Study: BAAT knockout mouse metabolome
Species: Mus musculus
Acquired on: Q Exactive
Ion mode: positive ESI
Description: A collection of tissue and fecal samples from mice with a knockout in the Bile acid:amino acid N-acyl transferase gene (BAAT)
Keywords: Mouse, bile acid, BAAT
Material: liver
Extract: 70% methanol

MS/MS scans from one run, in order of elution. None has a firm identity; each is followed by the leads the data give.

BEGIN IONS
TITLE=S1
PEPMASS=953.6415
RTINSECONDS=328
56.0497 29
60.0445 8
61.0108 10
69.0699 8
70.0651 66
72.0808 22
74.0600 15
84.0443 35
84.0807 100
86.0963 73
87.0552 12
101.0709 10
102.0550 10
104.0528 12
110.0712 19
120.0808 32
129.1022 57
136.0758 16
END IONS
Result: Low-mass fragments fit 136.0758 C8H10NO+, 110.0712 C5H8N3+, 102.0550 C4H8NO2+, 101.0709 C4H9N2O+, 87.0552 C3H7N2O+, 86.0963 C5H12N+, 84.0807 C5H10N+, 84.0443 C4H6NO+, 74.0600 C3H8NO+, 72.0808 C4H10N+, 70.0651 C4H8N+, 69.0699 C5H9+, 60.0445 C2H6NO+, 56.0497 C3H6N+. Often a marker: 136.0758 (tyrosine immonium), 110.0712 (histidine immonium), 86.0963 (leucine or isoleucine immonium); isomers are possible.

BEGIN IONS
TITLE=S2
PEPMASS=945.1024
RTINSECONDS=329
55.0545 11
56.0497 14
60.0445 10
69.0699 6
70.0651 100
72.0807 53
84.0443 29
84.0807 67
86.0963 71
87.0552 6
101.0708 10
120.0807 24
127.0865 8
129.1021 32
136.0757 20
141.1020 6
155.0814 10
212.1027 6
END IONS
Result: Low-mass fragments fit 155.0814 C7H11N2O2+, 141.1020 C7H13N2O+, 136.0757 C8H10NO+, 127.0865 C6H11N2O+, 101.0708 C4H9N2O+, 87.0552 C3H7N2O+, 86.0963 C5H12N+, 84.0807 C5H10N+, 84.0443 C4H6NO+, 72.0807 C4H10N+, 70.0651 C4H8N+, 69.0699 C5H9+, 60.0445 C2H6NO+, 56.0497 C3H6N+, 55.0545 C4H7+. Often a marker: 136.0757 (tyrosine immonium), 86.0963 (leucine or isoleucine immonium), 84.0807 (lysine or pipecolate immonium); isomers are possible.

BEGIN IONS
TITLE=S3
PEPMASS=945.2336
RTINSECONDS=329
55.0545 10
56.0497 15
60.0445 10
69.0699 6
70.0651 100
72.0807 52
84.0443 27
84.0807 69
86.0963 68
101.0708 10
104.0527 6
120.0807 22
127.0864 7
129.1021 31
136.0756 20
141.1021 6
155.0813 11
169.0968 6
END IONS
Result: Low-mass fragments fit 169.0968 C8H13N2O2+, 155.0813 C7H11N2O2+, 141.1021 C7H13N2O+, 136.0756 C8H10NO+, 127.0864 C6H11N2O+, 101.0708 C4H9N2O+, 86.0963 C5H12N+, 84.0807 C5H10N+, 84.0443 C4H6NO+, 72.0807 C4H10N+, 70.0651 C4H8N+, 69.0699 C5H9+, 60.0445 C2H6NO+, 56.0497 C3H6N+, 55.0545 C4H7+. Often a marker: 136.0756 (tyrosine immonium), 86.0963 (leucine or isoleucine immonium), 84.0807 (lysine or pipecolate immonium); isomers are possible.

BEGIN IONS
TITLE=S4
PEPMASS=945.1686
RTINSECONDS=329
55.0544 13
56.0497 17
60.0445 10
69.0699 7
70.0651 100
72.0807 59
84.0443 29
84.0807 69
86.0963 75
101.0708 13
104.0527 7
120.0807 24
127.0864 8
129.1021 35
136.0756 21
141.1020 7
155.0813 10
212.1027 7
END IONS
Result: Low-mass fragments fit 155.0813 C7H11N2O2+, 141.1020 C7H13N2O+, 136.0756 C8H10NO+, 127.0864 C6H11N2O+, 101.0708 C4H9N2O+, 86.0963 C5H12N+, 84.0807 C5H10N+, 84.0443 C4H6NO+, 72.0807 C4H10N+, 70.0651 C4H8N+, 69.0699 C5H9+, 60.0445 C2H6NO+, 56.0497 C3H6N+, 55.0544 C4H7+. Often a marker: 136.0756 (tyrosine immonium), 86.0963 (leucine or isoleucine immonium), 84.0807 (lysine or pipecolate immonium); isomers are possible.

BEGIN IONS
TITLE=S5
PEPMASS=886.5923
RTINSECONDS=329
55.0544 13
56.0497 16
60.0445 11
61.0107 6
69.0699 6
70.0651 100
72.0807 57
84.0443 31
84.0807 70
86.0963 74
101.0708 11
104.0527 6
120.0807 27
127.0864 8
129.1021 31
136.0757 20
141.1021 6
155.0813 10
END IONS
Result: Low-mass fragments fit 155.0813 C7H11N2O2+, 141.1021 C7H13N2O+, 136.0757 C8H10NO+, 127.0864 C6H11N2O+, 101.0708 C4H9N2O+, 86.0963 C5H12N+, 84.0807 C5H10N+, 84.0443 C4H6NO+, 72.0807 C4H10N+, 70.0651 C4H8N+, 69.0699 C5H9+, 60.0445 C2H6NO+, 56.0497 C3H6N+, 55.0544 C4H7+. Often a marker: 136.0757 (tyrosine immonium), 86.0963 (leucine or isoleucine immonium), 84.0807 (lysine or pipecolate immonium); isomers are possible.

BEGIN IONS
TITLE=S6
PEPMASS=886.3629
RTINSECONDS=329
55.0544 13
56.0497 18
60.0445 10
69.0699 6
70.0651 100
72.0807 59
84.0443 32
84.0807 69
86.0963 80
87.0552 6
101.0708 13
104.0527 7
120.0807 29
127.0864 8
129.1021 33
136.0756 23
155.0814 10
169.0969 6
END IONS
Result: Low-mass fragments fit 169.0969 C8H13N2O2+, 155.0814 C7H11N2O2+, 136.0756 C8H10NO+, 127.0864 C6H11N2O+, 101.0708 C4H9N2O+, 87.0552 C3H7N2O+, 86.0963 C5H12N+, 84.0807 C5H10N+, 84.0443 C4H6NO+, 72.0807 C4H10N+, 70.0651 C4H8N+, 69.0699 C5H9+, 60.0445 C2H6NO+, 56.0497 C3H6N+, 55.0544 C4H7+. Often a marker: 136.0756 (tyrosine immonium), 86.0963 (leucine or isoleucine immonium), 84.0807 (lysine or pipecolate immonium); isomers are possible.

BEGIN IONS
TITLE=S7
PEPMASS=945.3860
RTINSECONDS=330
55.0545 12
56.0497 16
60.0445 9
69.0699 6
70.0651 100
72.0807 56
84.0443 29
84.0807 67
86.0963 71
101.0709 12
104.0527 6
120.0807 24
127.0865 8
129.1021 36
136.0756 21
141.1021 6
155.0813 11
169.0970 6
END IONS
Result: Low-mass fragments fit 169.0970 C8H13N2O2+, 155.0813 C7H11N2O2+, 141.1021 C7H13N2O+, 136.0756 C8H10NO+, 127.0865 C6H11N2O+, 101.0709 C4H9N2O+, 86.0963 C5H12N+, 84.0807 C5H10N+, 84.0443 C4H6NO+, 72.0807 C4H10N+, 70.0651 C4H8N+, 69.0699 C5H9+, 60.0445 C2H6NO+, 56.0497 C3H6N+, 55.0545 C4H7+. Often a marker: 136.0756 (tyrosine immonium), 86.0963 (leucine or isoleucine immonium), 84.0807 (lysine or pipecolate immonium); isomers are possible.

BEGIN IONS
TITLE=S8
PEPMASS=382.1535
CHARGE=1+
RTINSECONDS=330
55.0181 1
57.0336 2
69.0697 6 C5H9+ (piece *CC=C(C)C)
71.0126 1
85.0284 1
134.0460 6 C5H4N5+
142.8292 1
152.0571 2
165.0226 3
182.0494 100 C6H8N5S+
194.0494 21 C7H8N5S+
224.0593 1
250.1117 63 C11H16N5S+ (piece *n1cnc2c(NCC=C(C)C)nc(SC)nc21)
382.1533 62 precursor
END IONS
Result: [M+H]+ of C16H23N5O4S, probably CSc1nc(NCC=C(C)C)c2ncn(C3OC(CO)C(O)C3O)c2n1. Likely class: Purine nucleosides.
Structure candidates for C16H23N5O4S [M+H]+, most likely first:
- CSc1nc(NCC=C(C)C)c2ncn(C3OC(CO)C(O)C3O)c2n1 0.78
- other 0.22
